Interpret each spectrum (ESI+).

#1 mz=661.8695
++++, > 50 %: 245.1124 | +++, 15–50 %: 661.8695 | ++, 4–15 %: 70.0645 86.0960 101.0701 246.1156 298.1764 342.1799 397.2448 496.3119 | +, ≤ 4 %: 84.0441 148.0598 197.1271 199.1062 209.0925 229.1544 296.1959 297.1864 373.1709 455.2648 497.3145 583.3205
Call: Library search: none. No confident formula. By mass alone: 86.0960 C5H12N+, 70.0645 C4H8N+. Retention 402 s.

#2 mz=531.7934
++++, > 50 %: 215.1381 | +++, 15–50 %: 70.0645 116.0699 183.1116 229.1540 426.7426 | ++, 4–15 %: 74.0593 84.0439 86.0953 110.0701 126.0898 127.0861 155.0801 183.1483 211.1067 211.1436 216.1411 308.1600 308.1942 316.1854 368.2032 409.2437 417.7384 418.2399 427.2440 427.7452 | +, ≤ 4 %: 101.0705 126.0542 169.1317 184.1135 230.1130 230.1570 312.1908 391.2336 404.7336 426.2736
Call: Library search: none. No confident formula. By mass alone: 127.0861 C6H11N2O+, 116.0699 C5H10NO2+, 86.0953 C5H12N+, 70.0645 C4H8N+. Retention 390 s.

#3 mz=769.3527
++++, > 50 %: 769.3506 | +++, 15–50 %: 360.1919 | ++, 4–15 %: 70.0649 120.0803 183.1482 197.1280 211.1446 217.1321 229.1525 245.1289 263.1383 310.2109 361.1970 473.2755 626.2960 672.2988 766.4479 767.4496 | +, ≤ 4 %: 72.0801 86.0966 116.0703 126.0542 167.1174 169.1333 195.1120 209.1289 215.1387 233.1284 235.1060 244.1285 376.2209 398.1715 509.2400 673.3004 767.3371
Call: Likely formula C39H50N6O9 ([M+Na]+, ion C39H50N6NaO9+). Class: Polypeptides. Another ion of the same compound would help confirm this. (p = 0.87). Retention 401 s.
Peak formulas, by exact mass: 70.0649: C4H8N+ | 72.0801: C4H10N+ | 86.0966: C5H12N+ | 116.0703: C5H10NO2+ | 120.0803: C8H10N+ | 126.0542: C6H8NO2+ | 167.1174: C9H15N2O+ | 169.1333: C9H17N2O+ | 183.1482: C10H19N2O+ | 195.1120: C10H15N2O2+ | 217.1321: C13H17N2O+ | 235.1060: C12H15N2O3+ | 769.3506: C39H50N6NaO9+ (precursor)

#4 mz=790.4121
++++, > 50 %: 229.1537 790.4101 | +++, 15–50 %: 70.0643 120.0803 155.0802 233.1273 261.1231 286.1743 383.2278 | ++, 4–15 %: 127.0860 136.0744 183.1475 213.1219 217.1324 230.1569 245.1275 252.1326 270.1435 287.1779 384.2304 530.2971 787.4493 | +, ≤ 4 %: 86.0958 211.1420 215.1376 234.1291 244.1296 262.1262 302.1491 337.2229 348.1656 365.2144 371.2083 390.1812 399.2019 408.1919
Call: [M+H]+ of C41H55N7O9; probably CCC(C)C(NC(=O)C1CCCN1C(=O)CNC(=O)C1CCCN1C(=O)C(Cc1ccccc1)NC(=O)C1CCCN1C(=O)C(N)Cc1ccc(O)cc1)C(=O)O or a near isomer. (p = 0.73). Retention 388 s.
Possible structures for C41H55N7O9 [M+H]+ (probability): CCC(C)C(NC(=O)C1CCCN1C(=O)CNC(=O)C1CCCN1C(=O)C(Cc1ccccc1)NC(=O)C1CCCN1C(=O)C(N)Cc1ccc(O)cc1)C(=O)O (0.73) | other (0.27)
Peak formulas, by exact mass: 70.0643: C4H8N+ | 120.0803: C8H10N+ | 127.0860: C6H11N2O+ | 136.0744: C8H10NO+ | 155.0802: C7H11N2O2+ | 183.1475: C10H19N2O+ | 213.1219: C10H17N2O3+ | 217.1324: C13H17N2O+ | 229.1537: C11H21N2O3+ | 233.1273: C13H17N2O2+ | 245.1275: C14H17N2O2+ | 252.1326: C12H18N3O3+ | 261.1231: C14H17N2O3+ | 286.1743: C13H24N3O4+ | 337.2229: C17H29N4O3+ | 790.4101: C41H56N7O9+ (precursor)

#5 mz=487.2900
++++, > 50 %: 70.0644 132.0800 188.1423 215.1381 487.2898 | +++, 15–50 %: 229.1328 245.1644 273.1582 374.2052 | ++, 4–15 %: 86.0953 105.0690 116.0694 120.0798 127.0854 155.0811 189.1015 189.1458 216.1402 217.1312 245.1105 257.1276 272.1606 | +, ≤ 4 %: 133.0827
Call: Likely formula C26H38N4O5 ([M+H]+, ion C26H39N4O5+). A better scan would help confirm this. (p = 0.73). Retention 391 s.
Peak formulas, by exact mass: 70.0644: C4H8N+ | 86.0953: C5H12N+ | 105.0690: C8H9+ | 116.0694: C5H10NO2+ | 120.0798: C8H10N+ | 127.0854: C6H11N2O+ | 132.0800: C9H10N+ | 155.0811: C7H11N2O2+ | 188.1423: C13H18N+ | 189.1015: C11H13N2O+ | 215.1381: C10H19N2O3+ | 217.1312: C13H17N2O+ | 229.1328: C14H17N2O+ | 245.1644: C15H21N2O+ | 257.1276: C15H17N2O2+ | 273.1582: C16H21N2O2+ | 374.2052: C20H28N3O4+ | 487.2898: C26H39N4O5+ (precursor)

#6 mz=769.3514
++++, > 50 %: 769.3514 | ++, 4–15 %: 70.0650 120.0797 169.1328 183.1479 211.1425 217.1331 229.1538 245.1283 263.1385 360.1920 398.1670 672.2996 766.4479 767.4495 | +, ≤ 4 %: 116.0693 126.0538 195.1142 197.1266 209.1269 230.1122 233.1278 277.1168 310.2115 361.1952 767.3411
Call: Likely formula C39H50N6O9 ([M+Na]+, ion C39H50N6NaO9+). Another ion of the same compound would help confirm this. (p = 0.82). Retention 402 s.
Peak formulas, by exact mass: 70.0650: C4H8N+ | 116.0693: C5H10NO2+ | 120.0797: C8H10N+ | 126.0538: C6H8NO2+ | 169.1328: C9H17N2O+ | 183.1479: C10H19N2O+ | 197.1266: C10H17N2O2+ | 209.1269: C11H17N2O2+ | 211.1425: C11H19N2O2+ | 217.1331: C13H17N2O+ | 230.1122: C9H16N3O4+ | 769.3514: C39H50N6NaO9+ (precursor)

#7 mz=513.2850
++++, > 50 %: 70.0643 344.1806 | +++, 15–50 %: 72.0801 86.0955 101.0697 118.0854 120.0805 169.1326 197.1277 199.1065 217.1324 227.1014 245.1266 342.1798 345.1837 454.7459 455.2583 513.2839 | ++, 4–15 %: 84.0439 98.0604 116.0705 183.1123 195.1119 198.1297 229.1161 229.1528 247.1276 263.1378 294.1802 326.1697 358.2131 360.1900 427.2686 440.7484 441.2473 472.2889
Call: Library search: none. No confident formula. By mass alone: 120.0805 C8H10N+, 118.0854 C5H12NO2+, 101.0697 C4H9N2O+, 98.0604 C5H8NO+, 86.0955 C5H12N+, 84.0439 C4H6NO+, 72.0801 C4H10N+, 70.0643 C4H8N+. Retention 390 s.

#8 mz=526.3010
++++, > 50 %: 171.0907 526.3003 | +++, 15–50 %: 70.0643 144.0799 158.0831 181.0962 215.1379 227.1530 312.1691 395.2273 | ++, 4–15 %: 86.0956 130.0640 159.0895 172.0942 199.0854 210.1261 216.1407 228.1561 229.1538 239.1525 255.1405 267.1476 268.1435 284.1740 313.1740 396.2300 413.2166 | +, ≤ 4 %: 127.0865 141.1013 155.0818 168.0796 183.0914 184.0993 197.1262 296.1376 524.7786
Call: Ion formula probably C28H40N5O5+. (p = 0.66). Retention 391 s.
Possible structures for C28H39N5O5 [M+H]+ (probability): CC(C)CC1NC(C(=O)NCC(=O)N2CCCC2C(=O)NC(C(=O)O)C(C)C)Cc2c[nH]c3cccc1c23 (in silico) (0.11) | other (0.89)
Peak formulas, by exact mass: 70.0643: C4H8N+ | 86.0956: C5H12N+ | 127.0865: C6H11N2O+ | 130.0640: C9H8N+ | 141.1013: C7H13N2O+ | 144.0799: C10H10N+ | 158.0831: C10H10N2+• | 168.0796: C12H10N+ | 171.0907: C11H11N2+ | 181.0962: C9H13N2O2+ | 183.0914: C12H11N2+ | 199.0854: C12H11N2O+ | 210.1261: C15H16N+ | 215.1379: C10H19N2O3+ | 227.1530: C15H19N2+ | 229.1538: C11H21N2O3+ | 239.1525: C16H19N2+ | 267.1476: C17H19N2O+ | 268.1435: C16H18N3O+ | 284.1740: C17H22N3O+ | 296.1376: C17H18N3O2+ | 312.1691: C18H22N3O2+ | 395.2273: C19H31N4O5+ | 413.2166: C22H29N4O4+ | 526.3003: C28H40N5O5+ (precursor)

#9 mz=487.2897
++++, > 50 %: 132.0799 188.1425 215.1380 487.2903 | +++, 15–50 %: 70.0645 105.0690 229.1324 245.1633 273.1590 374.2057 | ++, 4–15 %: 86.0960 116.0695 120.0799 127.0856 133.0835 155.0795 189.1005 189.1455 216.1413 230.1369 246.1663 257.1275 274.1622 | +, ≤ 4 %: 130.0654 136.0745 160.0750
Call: Likely formula C26H38N4O5 ([M+H]+, ion C26H39N4O5+). A better scan would help confirm this. (p = 0.71). Retention 392 s.
Peak formulas, by exact mass: 70.0645: C4H8N+ | 86.0960: C5H12N+ | 105.0690: C8H9+ | 116.0695: C5H10NO2+ | 120.0799: C8H10N+ | 127.0856: C6H11N2O+ | 132.0799: C9H10N+ | 188.1425: C13H18N+ | 189.1005: C11H13N2O+ | 215.1380: C10H19N2O3+ | 229.1324: C14H17N2O+ | 245.1633: C15H21N2O+ | 257.1275: C15H17N2O2+ | 273.1590: C16H21N2O2+ | 374.2057: C20H28N3O4+ | 487.2903: C26H39N4O5+ (precursor)

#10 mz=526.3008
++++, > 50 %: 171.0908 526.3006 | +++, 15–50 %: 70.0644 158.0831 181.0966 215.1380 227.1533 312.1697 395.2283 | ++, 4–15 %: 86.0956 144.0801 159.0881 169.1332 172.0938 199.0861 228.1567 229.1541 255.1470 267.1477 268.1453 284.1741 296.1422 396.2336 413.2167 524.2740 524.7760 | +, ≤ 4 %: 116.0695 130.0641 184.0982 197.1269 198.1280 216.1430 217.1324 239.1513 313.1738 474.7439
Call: Ion formula probably C28H40N5O5+. (p = 0.66). Retention 389 s.
Possible structures for C28H39N5O5 [M+H]+ (probability): CC(C)CC1NC(C(=O)NCC(=O)N2CCCC2C(=O)NC(C(=O)O)C(C)C)Cc2c[nH]c3cccc1c23 (in silico) (0.11) | other (0.89)
Peak formulas, by exact mass: 70.0644: C4H8N+ | 86.0956: C5H12N+ | 116.0695: C5H10NO2+ | 130.0641: C9H8N+ | 144.0801: C10H10N+ | 158.0831: C10H10N2+• | 169.1332: C9H17N2O+ | 171.0908: C11H11N2+ | 181.0966: C9H13N2O2+ | 197.1269: C10H17N2O2+ | 199.0861: C12H11N2O+ | 215.1380: C10H19N2O3+ | 217.1324: C13H17N2O+ | 227.1533: C15H19N2+ | 229.1541: C11H21N2O3+ | 255.1470: C16H19N2O+ | 267.1477: C17H19N2O+ | 268.1453: C18H20O2+• | 284.1741: C17H22N3O+ | 312.1697: C18H22N3O2+ | 395.2283: C19H31N4O5+ | 413.2167: C22H29N4O4+ | 526.3006: C28H40N5O5+ (precursor)

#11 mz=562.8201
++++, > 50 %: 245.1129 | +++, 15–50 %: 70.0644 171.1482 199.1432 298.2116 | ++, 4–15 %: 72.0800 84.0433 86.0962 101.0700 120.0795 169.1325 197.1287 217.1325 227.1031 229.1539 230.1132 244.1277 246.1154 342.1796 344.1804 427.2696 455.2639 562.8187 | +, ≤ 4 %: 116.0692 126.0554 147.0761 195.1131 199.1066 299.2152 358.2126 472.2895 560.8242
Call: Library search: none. No confident formula. By mass alone: 120.0795 C8H10N+, 86.0962 C5H12N+, 84.0433 C4H6NO+, 72.0800 C4H10N+, 70.0644 C4H8N+. Retention 396 s.

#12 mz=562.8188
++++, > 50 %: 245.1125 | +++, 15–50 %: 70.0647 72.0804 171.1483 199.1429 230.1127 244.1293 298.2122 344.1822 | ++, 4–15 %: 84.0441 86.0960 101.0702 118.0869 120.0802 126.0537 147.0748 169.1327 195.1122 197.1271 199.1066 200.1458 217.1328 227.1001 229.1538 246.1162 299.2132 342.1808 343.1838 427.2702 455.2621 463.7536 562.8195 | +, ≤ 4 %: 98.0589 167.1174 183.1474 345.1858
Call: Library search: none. No confident formula. By mass alone: 147.0748 C5H11N2O3+, 120.0802 C8H10N+, 101.0702 C4H9N2O+, 86.0960 C5H12N+, 84.0441 C4H6NO+, 72.0804 C4H10N+, 70.0647 C4H8N+. Retention 397 s.

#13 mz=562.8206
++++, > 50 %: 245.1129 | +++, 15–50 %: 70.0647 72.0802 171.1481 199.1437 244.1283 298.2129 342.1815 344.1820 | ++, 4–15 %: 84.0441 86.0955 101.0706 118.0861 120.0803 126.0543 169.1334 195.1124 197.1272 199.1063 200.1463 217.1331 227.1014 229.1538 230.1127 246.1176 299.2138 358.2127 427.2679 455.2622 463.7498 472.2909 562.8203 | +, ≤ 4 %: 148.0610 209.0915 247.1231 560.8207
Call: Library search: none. No confident formula. By mass alone: 169.1334 C9H17N2O+, 120.0803 C8H10N+, 118.0861 C5H12NO2+, 101.0706 C4H9N2O+, 86.0955 C5H12N+, 84.0441 C4H6NO+, 72.0802 C4H10N+, 70.0647 C4H8N+. Retention 399 s.

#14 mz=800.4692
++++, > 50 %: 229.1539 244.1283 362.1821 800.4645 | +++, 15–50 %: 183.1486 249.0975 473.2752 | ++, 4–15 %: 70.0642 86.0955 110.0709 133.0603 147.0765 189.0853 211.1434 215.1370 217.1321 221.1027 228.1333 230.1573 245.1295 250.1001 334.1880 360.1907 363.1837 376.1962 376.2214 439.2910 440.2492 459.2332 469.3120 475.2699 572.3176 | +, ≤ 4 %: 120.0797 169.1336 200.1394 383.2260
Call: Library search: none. No confident formula. By mass alone: 120.0797 C8H10N+, 86.0955 C5H12N+, 70.0642 C4H8N+. Retention 402 s.

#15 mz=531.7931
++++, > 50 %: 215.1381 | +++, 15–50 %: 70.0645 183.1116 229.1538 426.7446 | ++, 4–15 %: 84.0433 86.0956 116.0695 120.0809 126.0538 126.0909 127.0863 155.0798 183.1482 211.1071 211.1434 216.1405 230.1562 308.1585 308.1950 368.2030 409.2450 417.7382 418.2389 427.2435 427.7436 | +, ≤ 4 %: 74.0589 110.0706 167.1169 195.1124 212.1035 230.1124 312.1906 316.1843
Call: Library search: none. No confident formula. By mass alone: 127.0863 C6H11N2O+, 116.0695 C5H10NO2+, 86.0956 C5H12N+, 70.0645 C4H8N+. Retention 392 s.

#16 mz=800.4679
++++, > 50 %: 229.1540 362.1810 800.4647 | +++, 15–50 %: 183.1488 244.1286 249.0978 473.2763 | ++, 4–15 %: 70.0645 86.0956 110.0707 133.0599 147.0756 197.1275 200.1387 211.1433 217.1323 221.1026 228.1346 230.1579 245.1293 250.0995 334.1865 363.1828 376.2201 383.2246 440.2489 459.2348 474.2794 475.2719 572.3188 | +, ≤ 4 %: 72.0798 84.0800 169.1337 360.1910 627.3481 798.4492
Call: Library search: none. No confident formula. By mass alone: 169.1337 C9H17N2O+, 147.0756 C5H11N2O3+, 86.0956 C5H12N+, 84.0800 C5H10N+, 72.0798 C4H10N+, 70.0645 C4H8N+. Retention 401 s.

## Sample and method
Organism: Burkholderia
MS platform: impact
Preparation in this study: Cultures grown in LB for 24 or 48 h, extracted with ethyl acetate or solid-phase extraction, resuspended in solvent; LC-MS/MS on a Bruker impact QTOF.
Medium: LB
Strain: Burkholderia cenocepacia K56-2
Extract: solid-phase extraction
Time: 48 h
Study: Burkholderia trimethoprim LB
